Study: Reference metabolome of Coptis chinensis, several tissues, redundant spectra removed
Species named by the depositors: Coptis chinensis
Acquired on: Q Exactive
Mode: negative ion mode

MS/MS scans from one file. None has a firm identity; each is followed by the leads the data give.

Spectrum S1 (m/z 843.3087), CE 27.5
59.014 [21] "C2H3O2-"
121.029 [4]
209.045 [3]
209.119 [28] "C12H17O3-"
268.038 [14] "C15H8O5-•"
283.061 [100] "C16H11O5-"
Tentative composition C42H51O18-.

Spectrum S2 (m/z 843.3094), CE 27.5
122.037 [4]
149.025 [6] "C8H5O3-"
150.032 [47] "C8H6O3-•"
151.040 [2]
164.048 [4]
165.019 [3] "C8H5O4-"
165.056 [72] "C9H9O3-"
180.043 [12] "C9H8O4-•"
181.051 [3] "C9H9O4-"
195.066 [21] "C10H11O4-"
205.051 [3] "C11H9O4-"
292.074 [2]
309.113 [3] "C19H17O4-"
323.056 [4] "C18H11O6-"
337.072 [4] "C19H13O6-"
338.080 [5]
352.097 [2]
353.104 [15] "C20H17O6-"
368.091 [3]
371.113 [3]
376.152 [2]
383.115 [5] "C21H19O7-"
451.162 [3] "C22H27O10-"
486.134 [6]
501.157 [13] "C29H25O8-"
519.167 [4] "C29H27O9-"
583.179 [7]
599.178 [4] "C30H31O13-"
601.194 [11] "C30H33O13-"
617.227 [6] "C31H37O13-"
629.225 [18] "C32H37O13-"
647.237 [5] "C32H39O14-"
765.274 [5] "C40H45O15- loss of C2H6O3"
795.287 [25] "C41H47O16- loss of CH4O2"
813.297 [7] "C41H49O17- loss of CH2O"
843.309 [100] "precursor"
Ion C42H51O18-, likely [M-H]- of C42H52O18; structure open.

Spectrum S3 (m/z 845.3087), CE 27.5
59.014 [33] "C2H3O2-"
71.014 [30] "C3H3O2-"
89.024 [32] "C3H5O3-"
97.029 [5] "C5H5O2-"
101.024 [34] "C4H5O3-"
113.025 [27] "C5H5O3-"
119.035 [5] "C4H7O4-"
125.025 [7] "C6H5O3-"
160.054 [6]
175.076 [8] "C11H11O2-"
178.064 [9]
288.984 [4] "C9H5O11-"
322.327 [6]
323.098 [23] "C12H19O10-"
329.140 [100] "C19H21O5-"
359.150 [9] "C20H23O6-"
521.202 [28] "C26H33O11-"
635.080 [5]
653.247 [43] "C31H41O15-"
683.256 [67] "C32H43O16-"
688.938 [5]
[M-H]- of C38H54O21; a weak lead is COc1cc(CC2COC(c3ccc(OC4OC(CO)C(O)C(O)C4O)c(OC)c3)C2COC2OC(CO)C(O)C(O)C2O)ccc1OC1OC(CO)C(O)C(O)C1O or something close to it.

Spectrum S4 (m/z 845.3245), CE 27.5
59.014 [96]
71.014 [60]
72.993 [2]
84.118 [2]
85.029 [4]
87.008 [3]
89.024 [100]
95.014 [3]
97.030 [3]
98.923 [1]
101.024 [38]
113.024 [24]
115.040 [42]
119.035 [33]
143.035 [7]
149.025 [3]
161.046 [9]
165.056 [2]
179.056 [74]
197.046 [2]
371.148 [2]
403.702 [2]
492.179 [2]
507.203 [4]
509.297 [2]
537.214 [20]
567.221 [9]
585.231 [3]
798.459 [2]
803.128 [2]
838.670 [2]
By mass alone: 115.040 C5H7O3-, 113.024 C5H5O3-, 101.024 C4H5O3-, 89.024 C3H5O3-, 71.014 C3H3O2-, 59.014 C2H3O2-. Possible markers: 113.024 (hexuronic acid or hexose fragment), 89.024 (lactate).

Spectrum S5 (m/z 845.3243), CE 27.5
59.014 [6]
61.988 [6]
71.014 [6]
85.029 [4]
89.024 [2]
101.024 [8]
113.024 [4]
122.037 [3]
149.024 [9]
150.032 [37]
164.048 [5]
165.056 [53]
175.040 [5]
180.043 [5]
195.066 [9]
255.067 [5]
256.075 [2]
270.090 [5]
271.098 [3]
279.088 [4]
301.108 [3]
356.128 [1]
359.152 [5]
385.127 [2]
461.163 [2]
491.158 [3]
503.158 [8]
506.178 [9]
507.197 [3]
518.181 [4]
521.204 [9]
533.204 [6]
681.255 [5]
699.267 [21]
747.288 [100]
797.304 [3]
Losses from the precursor: C6H10O4 to 699.267. By mass alone: 101.024 C4H5O3-, 71.014 C3H3O2-, 59.014 C2H3O2-.

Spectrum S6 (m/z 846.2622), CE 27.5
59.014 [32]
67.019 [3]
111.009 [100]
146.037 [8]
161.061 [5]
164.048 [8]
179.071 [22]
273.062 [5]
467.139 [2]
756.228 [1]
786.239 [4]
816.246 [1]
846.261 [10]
By mass alone: 111.009 C5H3O3-, 59.014 C2H3O2-.

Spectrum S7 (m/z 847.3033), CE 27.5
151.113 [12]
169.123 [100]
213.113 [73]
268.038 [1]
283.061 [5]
By mass alone: 169.123 C10H17O2-, 151.113 C10H15O-.

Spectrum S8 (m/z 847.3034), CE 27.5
59.014 [5] "C2H3O2-"
71.014 [2]
95.075 [1]
113.024 [2]
134.037 [77] "C8H6O2-•"
136.016 [6]
137.024 [2]
147.046 [2]
148.053 [5]
149.024 [1]
149.061 [91] "C9H9O2-"
150.032 [10] "C8H6O3-•"
153.055 [1]
163.040 [1]
164.047 [2]
165.056 [14] "C9H9O3-"
175.040 [8] "C10H7O3-"
177.055 [2]
178.028 [2]
192.043 [10] "C10H8O4-•"
193.051 [22] "C10H9O4-"
195.066 [3]
207.067 [7] "C11H11O4-"
209.973 [1]
223.063 [2]
355.119 [2]
359.150 [1]
383.135 [10] "C18H23O9-"
403.140 [100] "C21H23O8-"
577.195 [16] "C28H33O13-"
763.290 [2]
787.285 [16] "C39H47O17- loss of C2H4O2"
811.322 [14]
838.914 [1]
Tentative composition C41H51O19-.

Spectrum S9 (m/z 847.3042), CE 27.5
59.014 [9] "C2H3O2-"
71.014 [8] "C3H3O2-"
72.993 [17] "C2HO3-"
85.029 [5] "C4H5O2-"
89.024 [9] "C3H5O3-"
97.030 [2]
99.009 [4]
101.025 [7] "C4H5O3-"
111.009 [1]
113.024 [13] "C5H5O3-"
119.035 [1]
134.037 [100] "C8H6O2-•"
136.016 [4]
137.025 [2]
137.061 [3]
147.045 [3]
148.053 [5]
149.061 [91] "C9H9O2-"
152.048 [4]
153.056 [4]
160.017 [7]
165.056 [6] "C9H9O3-"
167.071 [9] "C9H11O3-"
175.040 [16] "C10H7O3-"
178.027 [6]
192.043 [13] "C10H8O4-•"
193.051 [23] "C10H9O4-"
207.066 [6] "C11H11O4-"
284.105 [1]
329.124 [7] "C15H21O8-"
355.118 [1]
403.140 [62] "C21H23O8-"
425.148 [1]
443.157 [95] "C20H27O11-"
637.215 [16] "C30H37O15-"
847.301 [20] "precursor"
Tentative composition C41H51O19-.

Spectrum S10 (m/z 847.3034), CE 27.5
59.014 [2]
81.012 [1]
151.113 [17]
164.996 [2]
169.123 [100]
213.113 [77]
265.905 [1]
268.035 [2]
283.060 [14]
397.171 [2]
By mass alone: 169.123 C10H17O2-, 151.113 C10H15O-.

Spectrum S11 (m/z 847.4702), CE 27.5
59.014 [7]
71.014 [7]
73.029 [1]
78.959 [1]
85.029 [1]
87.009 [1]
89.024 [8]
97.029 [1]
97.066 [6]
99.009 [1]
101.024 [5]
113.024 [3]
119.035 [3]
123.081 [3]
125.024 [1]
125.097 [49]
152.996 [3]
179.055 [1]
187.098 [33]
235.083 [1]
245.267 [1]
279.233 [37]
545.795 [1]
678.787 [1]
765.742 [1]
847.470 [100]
By mass alone: 125.097 C8H13O-, 113.024 C5H5O3-, 101.024 C4H5O3-, 97.066 C6H9O-, 89.024 C3H5O3-, 71.014 C3H3O2-, 59.014 C2H3O2-. Possible markers: 89.024 (lactate).

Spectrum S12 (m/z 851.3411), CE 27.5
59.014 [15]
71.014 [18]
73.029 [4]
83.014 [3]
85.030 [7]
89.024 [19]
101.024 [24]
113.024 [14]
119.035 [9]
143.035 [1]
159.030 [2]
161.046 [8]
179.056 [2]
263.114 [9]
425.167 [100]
Possibly a dimer of the ion at 425.167. By mass alone: 161.046 C6H9O5-, 113.024 C5H5O3-, 101.024 C4H5O3-, 89.024 C3H5O3-, 85.030 C4H5O2-, 71.014 C3H3O2-, 59.014 C2H3O2-. Possible markers: 89.024 (lactate).

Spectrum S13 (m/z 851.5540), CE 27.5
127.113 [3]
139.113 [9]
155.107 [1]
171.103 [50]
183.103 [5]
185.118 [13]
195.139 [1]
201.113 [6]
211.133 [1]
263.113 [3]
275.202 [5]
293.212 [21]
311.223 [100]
By mass alone: 171.103 C9H15O3-, 139.113 C9H15O-.

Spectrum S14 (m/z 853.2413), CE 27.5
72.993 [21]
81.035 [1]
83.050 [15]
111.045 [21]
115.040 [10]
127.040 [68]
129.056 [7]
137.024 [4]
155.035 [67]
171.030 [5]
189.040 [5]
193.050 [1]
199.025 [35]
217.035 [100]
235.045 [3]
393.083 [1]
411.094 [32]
By mass alone: 129.056 C6H9O3-, 127.040 C6H7O3-, 115.040 C5H7O3-, 111.045 C6H7O2-, 83.050 C5H7O-, 72.993 C2HO3-.

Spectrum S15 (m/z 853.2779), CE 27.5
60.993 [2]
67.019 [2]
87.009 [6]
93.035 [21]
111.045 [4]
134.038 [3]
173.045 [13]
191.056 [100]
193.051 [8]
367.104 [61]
By mass alone: 93.035 C6H5O-, 87.009 C3H3O3-. Possible markers: 93.035 (phenolate).

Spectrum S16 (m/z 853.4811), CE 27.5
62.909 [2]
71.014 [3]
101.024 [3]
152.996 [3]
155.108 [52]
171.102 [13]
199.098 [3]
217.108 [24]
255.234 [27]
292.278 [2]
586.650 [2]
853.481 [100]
By mass alone: 155.108 C9H15O2-, 101.024 C4H5O3-, 71.014 C3H3O2-.
